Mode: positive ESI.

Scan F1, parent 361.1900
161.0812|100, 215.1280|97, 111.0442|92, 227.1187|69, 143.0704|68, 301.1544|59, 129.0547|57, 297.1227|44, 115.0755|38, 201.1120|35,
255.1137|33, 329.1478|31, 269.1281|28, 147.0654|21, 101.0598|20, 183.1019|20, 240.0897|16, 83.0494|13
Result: Low-mass fragments fit 161.0812 C7H13O4+, 147.0654 C6H11O4+, 143.0704 C7H11O3+, 129.0547 C6H9O3+, 115.0755 C6H11O2+, 111.0442 C6H7O2+, 101.0598 C5H9O2+, 83.0494 C5H7O+. Formula: undetermined. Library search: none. Retention time: 8.0 min.

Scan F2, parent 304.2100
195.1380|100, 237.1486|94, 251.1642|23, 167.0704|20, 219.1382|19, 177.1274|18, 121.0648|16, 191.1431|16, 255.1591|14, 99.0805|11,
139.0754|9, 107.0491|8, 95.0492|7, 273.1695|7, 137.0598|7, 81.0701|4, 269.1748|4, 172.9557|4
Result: Low-mass fragments fit 99.0805 C6H11O+, 95.0492 C6H7O+. Formula: undetermined. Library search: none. Retention time: 8.0 min.

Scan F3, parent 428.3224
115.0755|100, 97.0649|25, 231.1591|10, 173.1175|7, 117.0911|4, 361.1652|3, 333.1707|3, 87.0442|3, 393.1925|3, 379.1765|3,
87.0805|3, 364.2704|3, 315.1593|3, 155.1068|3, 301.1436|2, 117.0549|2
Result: Likely formula C20H42O8 ([M+NH4]+, ion C20H46NO8+). Retention time: 7.9 min.
Fragment ions: 231.1591 C12H23O4+ | 173.1175 C9H17O3+ | 115.0755 C6H11O2+ | 97.0649 C6H9O+

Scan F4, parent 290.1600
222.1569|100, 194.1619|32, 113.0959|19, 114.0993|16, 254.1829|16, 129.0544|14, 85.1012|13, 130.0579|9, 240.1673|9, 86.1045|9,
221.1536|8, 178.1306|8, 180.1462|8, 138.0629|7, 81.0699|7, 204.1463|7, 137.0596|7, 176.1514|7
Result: Best ion formula, uncertain: C13H24NO6+. A better scan would help confirm this. Some main peaks are unassigned, so the spectrum may be mixed. Retention time: 8.0 min.

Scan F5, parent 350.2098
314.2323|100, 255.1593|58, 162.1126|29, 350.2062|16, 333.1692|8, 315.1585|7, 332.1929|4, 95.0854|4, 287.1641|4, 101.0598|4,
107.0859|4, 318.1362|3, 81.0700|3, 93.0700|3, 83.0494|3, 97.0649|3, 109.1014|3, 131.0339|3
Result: Precursor loses HCl to 314.2323. Low-mass fragments fit 162.1126 C7H16NO3+. Formula: undetermined. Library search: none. Retention time: 7.8 min.

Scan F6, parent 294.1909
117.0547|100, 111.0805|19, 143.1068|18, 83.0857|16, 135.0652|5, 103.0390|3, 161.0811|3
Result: Likely formula C13H24O6 ([M+NH4]+, ion C13H28NO6+). Retention time: 8.0 min.
Fragment ions: 143.1068 C8H15O2+ | 135.0652 C5H11O4+ | 117.0547 C5H9O3+ | 111.0805 C7H11O+ | 83.0857 C6H11+

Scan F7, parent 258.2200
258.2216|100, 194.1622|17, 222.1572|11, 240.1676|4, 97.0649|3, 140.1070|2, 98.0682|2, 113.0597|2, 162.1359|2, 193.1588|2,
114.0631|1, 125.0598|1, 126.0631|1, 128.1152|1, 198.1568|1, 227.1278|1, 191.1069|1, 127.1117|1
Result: Formula: undetermined. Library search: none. Retention time: 8.0 min.

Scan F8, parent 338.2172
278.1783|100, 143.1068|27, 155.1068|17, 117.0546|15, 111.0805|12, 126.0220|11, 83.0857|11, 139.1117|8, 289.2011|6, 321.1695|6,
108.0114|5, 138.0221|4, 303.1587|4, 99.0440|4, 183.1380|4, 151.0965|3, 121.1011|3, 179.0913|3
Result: The ion is C15H32NO7+. A better scan would help confirm this. Some main peaks are unassigned, so the spectrum may be mixed. Retention time: 7.9 min.

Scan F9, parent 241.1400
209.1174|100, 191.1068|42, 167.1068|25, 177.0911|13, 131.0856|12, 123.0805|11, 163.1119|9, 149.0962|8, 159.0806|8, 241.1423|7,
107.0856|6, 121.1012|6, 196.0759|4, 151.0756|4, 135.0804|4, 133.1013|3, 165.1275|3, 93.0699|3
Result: Formula: undetermined. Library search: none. Retention time: 7.9 min.

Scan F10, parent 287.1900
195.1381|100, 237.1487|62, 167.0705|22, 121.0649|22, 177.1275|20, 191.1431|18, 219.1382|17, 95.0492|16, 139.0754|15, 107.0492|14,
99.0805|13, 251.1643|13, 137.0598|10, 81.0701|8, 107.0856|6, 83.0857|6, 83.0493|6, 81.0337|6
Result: Low-mass fragments fit 107.0856 C8H11+, 99.0805 C6H11O+, 95.0492 C6H7O+, 83.0857 C6H11+, 83.0493 C5H7O+, 81.0701 C6H9+, 81.0337 C5H5O+. Formula: undetermined. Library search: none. Retention time: 8.0 min.

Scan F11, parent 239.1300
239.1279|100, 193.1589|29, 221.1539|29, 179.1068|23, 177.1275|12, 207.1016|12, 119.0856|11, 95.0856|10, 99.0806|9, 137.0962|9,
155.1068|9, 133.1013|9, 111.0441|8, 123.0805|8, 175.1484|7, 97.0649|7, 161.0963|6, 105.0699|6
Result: Low-mass fragments fit 133.1013 C10H13+, 119.0856 C9H11+, 105.0699 C8H9+, 95.0856 C7H11+. Formula: undetermined. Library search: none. Retention time: 7.9 min.

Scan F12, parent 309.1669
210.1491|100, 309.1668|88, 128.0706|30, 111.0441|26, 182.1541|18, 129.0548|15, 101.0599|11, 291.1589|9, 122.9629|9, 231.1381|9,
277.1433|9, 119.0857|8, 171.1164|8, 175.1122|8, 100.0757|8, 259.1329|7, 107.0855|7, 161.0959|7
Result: Low-mass fragments fit 129.0548 C6H9O3+, 128.0706 C6H10NO2+, 119.0857 C9H11+, 111.0441 C6H7O2+, 107.0855 C8H11+, 101.0599 C5H9O2+, 100.0757 C5H10NO+. Formula: undetermined. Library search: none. Retention time: 7.8 min.

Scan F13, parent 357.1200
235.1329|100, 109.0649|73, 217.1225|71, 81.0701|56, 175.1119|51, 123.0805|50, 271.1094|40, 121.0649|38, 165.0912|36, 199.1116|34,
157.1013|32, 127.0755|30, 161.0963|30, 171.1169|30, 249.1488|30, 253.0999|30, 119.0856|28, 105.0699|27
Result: Low-mass fragments fit 171.1169 C13H15+, 165.0912 C10H13O2+, 157.1013 C12H13+, 127.0755 C7H11O2+, 123.0805 C8H11O+, 121.0649 C8H9O+, 119.0856 C9H11+, 109.0649 C7H9O+, 105.0699 C8H9+, 81.0701 C6H9+. Formula: undetermined. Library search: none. Retention time: 7.9 min.

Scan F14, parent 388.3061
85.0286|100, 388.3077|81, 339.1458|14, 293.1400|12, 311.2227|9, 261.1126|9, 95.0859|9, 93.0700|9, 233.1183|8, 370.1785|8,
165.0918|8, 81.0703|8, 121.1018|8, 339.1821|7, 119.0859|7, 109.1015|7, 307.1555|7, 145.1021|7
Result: Best ion formula, uncertain: C21H42NO5+. Retention time: 7.9 min.
Fragment ions: 388.3077 C21H42NO5+ precursor | 311.2227 C18H31O4+ | 165.0918 C10H13O2+ | 145.1021 C11H13+ | 121.1018 C9H13+ | 119.0859 C9H11+ | 109.1015 C8H13+ | 95.0859 C7H11+ | 93.0700 C7H9+ | 85.0286 C4H5O2+ | 81.0703 C6H9+

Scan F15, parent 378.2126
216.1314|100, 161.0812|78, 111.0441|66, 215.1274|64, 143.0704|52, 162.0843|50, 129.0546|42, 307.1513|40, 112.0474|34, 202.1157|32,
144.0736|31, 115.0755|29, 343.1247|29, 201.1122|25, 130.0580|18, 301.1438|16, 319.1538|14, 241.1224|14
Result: Likely formula C17H28O8 ([M+NH4]+, ion C17H32NO8+). Retention time: 8.0 min.
Fragment ions: 215.1274 C11H19O4+ | 201.1122 C10H17O4+ | 161.0812 C7H13O4+ | 143.0704 C7H11O3+ | 129.0546 C6H9O3+ | 115.0755 C6H11O2+ | 111.0441 C6H7O2+

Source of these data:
Source given for the study: environmental samples
Mass spectrometer: Q Exactive
Preparation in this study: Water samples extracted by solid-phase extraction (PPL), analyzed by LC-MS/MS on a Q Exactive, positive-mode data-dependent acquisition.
Extract: solid-phase extraction (PPL)
Material: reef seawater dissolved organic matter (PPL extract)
Setting: coral reef, Moorea
Dataset: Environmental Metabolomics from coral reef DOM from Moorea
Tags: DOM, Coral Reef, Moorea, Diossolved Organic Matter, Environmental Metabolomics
